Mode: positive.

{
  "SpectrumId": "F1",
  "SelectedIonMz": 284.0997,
  "msms": {"86.0979": 4,"95.0791": 5,"123.0437": [6, "C7H7O2+"],"127.0393": [11, "C6H7O3+"],"135.0330": 15,"136.0728": [6, "C3H10N3O3+"],"152.0562": 100,"153.0406": [8, "C5H5N4O2+"],"153.0598": 8,"155.0209": [4, "C4H3N4O3+"],"182.0494": 4,"182.0844": 11,"213.1242": 6,"282.1349": 4}
}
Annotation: C10H14N5O5+; most likely C10H13N5O5 as [M+H]+. No structure assigned. Confidence 0.82. Eluted at 0.9 min.

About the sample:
Organism or sample type: Homo sapiens
Mass spectrometer: maXis
Sample metadata: clinical group: rotavirus vaccine non-responder; recent antibiotic use: Never; extract: ethanol extraction; material: stool
Study: CMI - UVA Fecal Metabolomics 10.11.2018
Keywords: CMI, GNPS, Fecal, Metabolomics
